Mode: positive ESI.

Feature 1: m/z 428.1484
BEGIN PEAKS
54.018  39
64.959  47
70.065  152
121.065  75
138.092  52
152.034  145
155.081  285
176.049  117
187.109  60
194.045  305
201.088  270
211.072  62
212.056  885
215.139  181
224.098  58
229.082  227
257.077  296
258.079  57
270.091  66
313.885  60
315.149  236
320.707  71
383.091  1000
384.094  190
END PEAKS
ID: Ranked ion formulas (unconfirmed): C18H26N3O7S+ (score 0.30, explains 81%). Precursor loses C2H7N to 383.091. Small ions: 155.081 C7H11N2O2+, 138.092 C8H12NO+, 121.065 C8H9O+, 70.065 C4H8N+. Observed at 1.5 min.

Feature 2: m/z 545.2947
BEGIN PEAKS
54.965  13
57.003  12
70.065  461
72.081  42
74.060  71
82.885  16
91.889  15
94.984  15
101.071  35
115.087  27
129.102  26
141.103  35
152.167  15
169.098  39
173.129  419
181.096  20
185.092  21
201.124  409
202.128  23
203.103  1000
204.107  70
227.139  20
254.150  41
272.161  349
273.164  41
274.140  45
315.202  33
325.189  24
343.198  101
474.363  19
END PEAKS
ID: C23H41N6O9+; most likely C23H40N6O9 as [M+H]+. No structure assigned. Class: Polypeptides. Confidence 0.87. Observed at 0.7 min.
Candidates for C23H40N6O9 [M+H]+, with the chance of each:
  CC(NC(=O)C(NC(=O)C(N)C(C)O)C(C)C)C(=O)NC(C)C(=O)N1CCCC1C(=O)NC(CO)C(=O)O 0.46
  other 0.54
Annotated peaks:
  343.198 = C15H27N4O5+
  274.140 = C11H20N3O5+
  272.161 = C12H22N3O4+
  254.150 = C12H20N3O3+
  203.103 = C8H15N2O4+
  201.124 = C9H17N2O3+
  173.129 = C8H17N2O2+
  74.060 = C3H8NO+
  72.081 = C4H10N+
  70.065 = C4H8N+

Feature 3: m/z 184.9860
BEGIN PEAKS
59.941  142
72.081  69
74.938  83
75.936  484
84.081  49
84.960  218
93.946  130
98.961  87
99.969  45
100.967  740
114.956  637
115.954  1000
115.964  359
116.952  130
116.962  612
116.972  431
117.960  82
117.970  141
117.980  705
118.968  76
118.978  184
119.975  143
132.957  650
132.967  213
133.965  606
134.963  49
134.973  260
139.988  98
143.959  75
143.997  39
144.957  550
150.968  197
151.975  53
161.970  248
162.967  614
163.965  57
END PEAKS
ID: Likely inorganic or metal-containing ion. Confidence 0.80. Observed at 0.2 min.

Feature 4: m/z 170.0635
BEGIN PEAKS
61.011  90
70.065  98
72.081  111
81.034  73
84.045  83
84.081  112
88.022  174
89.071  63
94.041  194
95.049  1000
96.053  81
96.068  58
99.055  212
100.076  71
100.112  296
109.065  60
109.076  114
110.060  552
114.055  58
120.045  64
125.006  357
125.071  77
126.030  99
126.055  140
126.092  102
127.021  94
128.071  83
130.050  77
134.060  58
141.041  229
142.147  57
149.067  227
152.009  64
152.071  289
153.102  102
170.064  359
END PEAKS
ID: Ion formula probably C8H12NOS+. May be an in-source fragment. Confidence 0.81. Observed at 0.3 min.
Annotated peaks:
  170.064 = C8H12NOS+ precursor
  134.060 = C8H8NO+ (loss of H4S)
  127.021 = C6H7OS+ (loss of C2H5N)
  126.092 = C7H12NO+ (loss of CS)
  125.006 = C6H5OS+ (loss of C2H7N)
  120.045 = C7H6NO+ (loss of CH6S)
  110.060 = C6H8NO+ (loss of C2H4S)
  109.065 = C7H9O+ (loss of CH3NS)
  100.076 = C5H10NO+ (loss of C3H2S)
  95.049 = C6H7O+ (loss of C2H5NS)
  94.041 = C6H6O+•
  88.022 = C3H6NS+ (loss of C5H6O)
  84.081 = C5H10N+ (loss of C3H2OS)
  84.045 = C4H6NO+ (loss of C4H6S)
  81.034 = C5H5O+ (loss of C3H7NS)
  72.081 = C4H10N+ (loss of C4H2OS)
  70.065 = C4H8N+ (loss of C4H4OS)
  61.011 = C2H5S+

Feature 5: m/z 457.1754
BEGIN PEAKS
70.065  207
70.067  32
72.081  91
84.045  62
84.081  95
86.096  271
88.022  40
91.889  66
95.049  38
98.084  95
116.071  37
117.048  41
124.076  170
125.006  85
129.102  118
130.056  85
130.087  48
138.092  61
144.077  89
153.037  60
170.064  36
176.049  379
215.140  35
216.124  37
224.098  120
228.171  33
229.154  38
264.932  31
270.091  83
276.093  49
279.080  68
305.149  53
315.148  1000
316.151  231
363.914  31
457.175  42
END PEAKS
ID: Ranked ion formulas (unconfirmed): C19H29N4O7S+ (score 0.23, explains 97%). Small ions: 144.077 C5H10N3O2+, 138.092 C8H12NO+, 129.102 C6H13N2O+, 124.076 C7H10NO+, 86.096 C5H12N+, 84.081 C5H10N+, 84.045 C4H6NO+, 72.081 C4H10N+, 70.065 C4H8N+. Observed at 2.1 min.

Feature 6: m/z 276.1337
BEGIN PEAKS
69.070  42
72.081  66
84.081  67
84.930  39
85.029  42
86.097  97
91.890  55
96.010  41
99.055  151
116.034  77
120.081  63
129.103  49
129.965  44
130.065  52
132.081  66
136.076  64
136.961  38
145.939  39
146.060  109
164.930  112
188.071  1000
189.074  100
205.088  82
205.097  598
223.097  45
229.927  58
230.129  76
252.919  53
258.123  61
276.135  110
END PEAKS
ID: Likely Alanyl-tryptophan, CC(N)C(=O)NC(Cc1c[nH]c2ccccc12)C(=O)O or a close isomer (C14H17N3O3, [M+H]+). Class: Carboxylic acids and derivatives. Confidence 0.70. Observed at 1.9 min.
Candidates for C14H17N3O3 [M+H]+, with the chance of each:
  Alanyl-tryptophan, CC(N)C(=O)NC(Cc1c[nH]c2ccccc12)C(=O)O 0.70
  other 0.30
Annotated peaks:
  276.135 = C14H18N3O3+ precursor
  258.123 = C14H16N3O2+ (loss of H2O)
  230.129 = C13H16N3O+ (loss of CH2O2)
  205.097 = C11H13N2O2+ (loss of C3H5NO)
  188.071 = C11H10NO2+ (loss of C3H8N2O)
  146.060 = C9H8NO+
  136.076 = C8H10NO+
  132.081 = C9H10N+
  130.065 = C9H8N+
  129.103 = C6H13N2O+
  120.081 = C8H10N+
  116.034 = C4H6NO3+
  99.055 = C4H7N2O+
  86.097 = C5H12N+
  85.029 = C4H5O2+
  84.081 = C5H10N+
  72.081 = C4H10N+
  69.070 = C5H9+

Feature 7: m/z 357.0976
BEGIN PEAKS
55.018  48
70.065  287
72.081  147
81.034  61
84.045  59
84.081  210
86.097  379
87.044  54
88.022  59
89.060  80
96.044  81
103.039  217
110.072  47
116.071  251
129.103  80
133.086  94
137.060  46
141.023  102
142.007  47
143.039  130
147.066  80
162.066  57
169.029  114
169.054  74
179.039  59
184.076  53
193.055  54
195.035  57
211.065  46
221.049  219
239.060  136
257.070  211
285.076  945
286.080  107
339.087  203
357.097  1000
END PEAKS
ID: Ranked ion formulas (unconfirmed): C12H17N6O5S+ (score 0.17, explains 96%); C11H23N2O7P2+ (score 0.13, explains 100%). Precursor loses H2O to 339.087. Small ions: 147.066 C6H11O4+, 133.086 C6H13O3+, 129.103 C6H13N2O+, 116.071 C5H10NO2+, 103.039 C4H7O3+, 96.044 C5H6NO+, 89.060 C4H9O2+, 87.044 C4H7O2+, 86.097 C5H12N+, 84.081 C5H10N+, 84.045 C4H6NO+, 81.034 C5H5O+, 72.081 C4H10N+, 70.065 C4H8N+, 55.018 C3H3O+. Observed at 2.2 min.

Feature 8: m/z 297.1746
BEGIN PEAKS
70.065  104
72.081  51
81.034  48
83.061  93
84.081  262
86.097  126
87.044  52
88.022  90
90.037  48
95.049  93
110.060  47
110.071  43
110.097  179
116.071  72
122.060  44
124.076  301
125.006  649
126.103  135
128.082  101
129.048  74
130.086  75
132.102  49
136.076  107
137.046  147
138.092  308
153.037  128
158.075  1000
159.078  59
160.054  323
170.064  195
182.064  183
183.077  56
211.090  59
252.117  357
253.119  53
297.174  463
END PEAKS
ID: Ion formula probably C14H25N4OS+. Confidence 0.76. Observed at 0.4 min.
Annotated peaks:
  297.174 = C14H25N4OS+ precursor
  252.117 = C12H18N3OS+ (loss of C2H7N)
  211.090 = C10H15N2OS+ (loss of C4H10N2)
  182.064 = C9H12NOS+
  170.064 = C8H12NOS+
  160.054 = C5H10N3OS+
  158.075 = C6H12N3S+
  153.037 = C8H9OS+
  138.092 = C8H12NO+
  137.046 = C5H5N4O+
  136.076 = C8H10NO+
  129.048 = C5H9N2S+
  128.082 = C5H10N3O+
  126.103 = C6H12N3+
  125.006 = C6H5OS+
  124.076 = C7H10NO+
  122.060 = C7H8NO+
  110.097 = C7H12N+
  110.071 = C5H8N3+
  110.060 = C6H8NO+
  95.049 = C6H7O+
  90.037 = C3H8NS+
  88.022 = C3H6NS+
  86.097 = C5H12N+
  84.081 = C5H10N+
  83.061 = C4H7N2+
  81.034 = C5H5O+
  72.081 = C4H10N+
  70.065 = C4H8N+

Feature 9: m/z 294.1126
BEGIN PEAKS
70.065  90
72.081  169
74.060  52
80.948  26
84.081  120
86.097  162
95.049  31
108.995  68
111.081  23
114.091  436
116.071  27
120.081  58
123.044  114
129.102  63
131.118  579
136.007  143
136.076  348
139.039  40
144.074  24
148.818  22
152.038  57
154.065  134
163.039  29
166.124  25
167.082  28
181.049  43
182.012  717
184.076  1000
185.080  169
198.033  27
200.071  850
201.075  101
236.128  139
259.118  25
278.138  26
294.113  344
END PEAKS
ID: Small ions: 136.076 C8H10NO+, 131.118 C6H15N2O+, 129.102 C6H13N2O+, 123.044 C7H7O2+, 120.081 C8H10N+, 114.091 C6H12NO+, 86.097 C5H12N+, 84.081 C5H10N+, 74.060 C3H8NO+, 72.081 C4H10N+, 70.065 C4H8N+. Observed at 2.0 min.

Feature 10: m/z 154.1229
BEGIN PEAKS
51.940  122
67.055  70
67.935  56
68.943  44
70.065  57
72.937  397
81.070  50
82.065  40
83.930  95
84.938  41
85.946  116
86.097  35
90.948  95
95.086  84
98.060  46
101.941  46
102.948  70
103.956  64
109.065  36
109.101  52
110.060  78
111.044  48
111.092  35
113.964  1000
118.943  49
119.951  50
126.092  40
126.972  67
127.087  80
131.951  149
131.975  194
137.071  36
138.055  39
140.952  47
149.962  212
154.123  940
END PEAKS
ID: Ion formula probably C9H16NO+. A better scan would help confirm this. Much of the strong signal is not assigned to this ion. Observed at 0.0 min.

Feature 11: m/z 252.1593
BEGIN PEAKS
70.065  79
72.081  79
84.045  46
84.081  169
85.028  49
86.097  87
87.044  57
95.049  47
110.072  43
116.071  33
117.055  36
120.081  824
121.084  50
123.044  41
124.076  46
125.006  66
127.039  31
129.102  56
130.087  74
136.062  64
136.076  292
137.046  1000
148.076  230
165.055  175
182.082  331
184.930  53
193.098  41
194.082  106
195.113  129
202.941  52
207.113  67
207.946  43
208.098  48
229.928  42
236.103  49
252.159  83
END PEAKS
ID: Ion formula probably C14H22NO3+. This spectrum alone may not be enough to confirm it. Confidence 0.59. Observed at 0.4 min.
Annotated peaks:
  252.159 = C14H22NO3+ precursor
  208.098 = C11H14NO3+ (loss of C3H8)
  194.082 = C10H12NO3+ (loss of C4H10)
  182.082 = C9H12NO3+ (loss of C5H10)
  165.055 = C9H9O3+ (loss of C5H13N)
  148.076 = C9H10NO+
  136.076 = C8H10NO+
  130.087 = C6H12NO2+
  124.076 = C7H10NO+
  123.044 = C7H7O2+
  120.081 = C8H10N+
  95.049 = C6H7O+
  87.044 = C4H7O2+
  86.097 = C5H12N+
  85.028 = C4H5O2+
  84.081 = C5H10N+
  84.045 = C4H6NO+
  72.081 = C4H10N+
  70.065 = C4H8N+

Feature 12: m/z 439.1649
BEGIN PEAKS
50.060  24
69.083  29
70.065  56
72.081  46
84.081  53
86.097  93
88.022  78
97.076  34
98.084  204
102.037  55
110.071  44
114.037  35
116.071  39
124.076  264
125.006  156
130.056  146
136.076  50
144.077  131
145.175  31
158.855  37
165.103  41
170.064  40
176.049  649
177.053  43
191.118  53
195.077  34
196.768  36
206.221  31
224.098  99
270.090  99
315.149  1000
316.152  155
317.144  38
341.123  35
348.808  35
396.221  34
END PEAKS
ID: Ranked ion formulas (unconfirmed): C19H27N4O6S+ (score 0.38, explains 97%). Small ions: 144.077 C5H10N3O2+, 124.076 C7H10NO+, 86.097 C5H12N+, 84.081 C5H10N+, 70.065 C4H8N+. Observed at 2.1 min.

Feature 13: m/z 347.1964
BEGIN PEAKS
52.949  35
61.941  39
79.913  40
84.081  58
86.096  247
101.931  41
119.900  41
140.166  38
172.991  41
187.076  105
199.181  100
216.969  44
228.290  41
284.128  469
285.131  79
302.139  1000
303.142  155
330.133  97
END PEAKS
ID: Ion formula probably C19H27N2O4+. Confidence 0.87. Observed at 1.7 min.
Annotated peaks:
  302.139 = C17H20NO4+ (loss of C2H7N)
  284.128 = C17H18NO3+ (loss of C2H9NO)
  199.181 = C11H23N2O+
  187.076 = C12H11O2+
  86.096 = C5H12N+
  84.081 = C5H10N+

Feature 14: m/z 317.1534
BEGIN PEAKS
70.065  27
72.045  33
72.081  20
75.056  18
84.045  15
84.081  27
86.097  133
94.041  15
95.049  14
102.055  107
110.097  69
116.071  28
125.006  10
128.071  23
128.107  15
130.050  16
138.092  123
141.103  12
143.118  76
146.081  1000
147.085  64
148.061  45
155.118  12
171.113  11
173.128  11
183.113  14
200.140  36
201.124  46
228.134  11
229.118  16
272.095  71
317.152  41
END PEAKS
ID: Ranked ion formulas (unconfirmed): C14H25N2O4S+ (score 0.26, explains 91%). Small ions: 146.081 C6H12NO3+, 143.118 C7H15N2O+, 138.092 C8H12NO+, 110.097 C7H12N+, 102.055 C4H8NO2+, 86.097 C5H12N+. Observed at 0.6 min.

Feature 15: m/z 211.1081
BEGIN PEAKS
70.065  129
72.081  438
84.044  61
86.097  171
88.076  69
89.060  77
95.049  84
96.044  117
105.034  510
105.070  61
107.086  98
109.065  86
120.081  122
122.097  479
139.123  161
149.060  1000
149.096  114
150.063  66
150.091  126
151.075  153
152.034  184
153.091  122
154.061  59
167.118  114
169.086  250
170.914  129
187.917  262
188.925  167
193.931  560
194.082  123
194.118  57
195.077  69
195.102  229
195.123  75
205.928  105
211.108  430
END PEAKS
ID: C10H15N2O3+; most likely C10H14N2O3 as [M+H]+. No structure assigned. Confidence 0.76. Observed at 1.4 min.
Candidates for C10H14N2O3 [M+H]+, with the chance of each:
  NCCCCn1c(C=O)ccc1C(=O)O (in silico) 0.07
  NCCCCNC(=O)C=C1C=CC(=O)O1 (in silico) 0.04
  other 0.89
Annotated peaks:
  211.108 = C10H15N2O3+ precursor
  195.077 = C9H11N2O3+ (loss of CH4)
  194.082 = C10H12NO3+ (loss of NH3)
  169.086 = C9H13O3+ (loss of CH2N2)
  167.118 = C9H15N2O+ (loss of CO2)
  153.091 = C9H13O2+ (loss of CH2N2O)
  152.034 = C7H6NO3+ (loss of C3H9N)
  151.075 = C9H11O2+ (loss of CH4N2O)
  150.091 = C9H12NO+ (loss of CH3NO2)
  149.060 = C9H9O2+ (loss of CH6N2O)
  139.123 = C8H15N2+ (loss of C2O3)
  122.097 = C8H12N+ (loss of C2H3NO3)
  120.081 = C8H10N+ (loss of C2H5NO3)
  109.065 = C7H9O+
  107.086 = C8H11+
  105.070 = C8H9+
  105.034 = C7H5O+
  96.044 = C5H6NO+
  95.049 = C6H7O+
  89.060 = C4H9O2+
  88.076 = C4H10NO+
  86.097 = C5H12N+
  84.044 = C4H6NO+
  72.081 = C4H10N+
  70.065 = C4H8N+

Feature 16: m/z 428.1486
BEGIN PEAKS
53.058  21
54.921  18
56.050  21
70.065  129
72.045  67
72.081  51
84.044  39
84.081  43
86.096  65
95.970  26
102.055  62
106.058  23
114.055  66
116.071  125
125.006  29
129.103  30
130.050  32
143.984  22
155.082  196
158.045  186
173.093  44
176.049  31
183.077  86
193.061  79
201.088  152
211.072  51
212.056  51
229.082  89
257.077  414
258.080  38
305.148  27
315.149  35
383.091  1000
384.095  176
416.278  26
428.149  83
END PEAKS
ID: Ranked ion formulas (unconfirmed): C18H26N3O7S+ (score 0.58, explains 94%). If right, neutral C18H25N3O7S, [M+H]+. If C18H26N3O7S+: peaks explained: 383.091 C16H19N2O7S+, 257.077 C10H13N2O6+, 229.082 C9H13N2O5+, 212.056 C9H10NO5+, 211.072 C9H11N2O4+, 201.088 C8H13N2O4+, 193.061 C9H9N2O3+, 183.077 C8H11N2O3+, 173.093 C7H13N2O3+, 158.045 C6H8NO4+, 155.082 C7H11N2O2+, 116.071 C5H10NO2+, 114.055 C5H8NO2+, 102.055 C4H8NO2+, 86.096 C5H12N+, 84.081 C5H10N+, 72.081 C4H10N+, 72.045 C3H6NO+, 70.065 C4H8N+. Precursor loses C2H7N to 383.091. Observed at 2.0 min.

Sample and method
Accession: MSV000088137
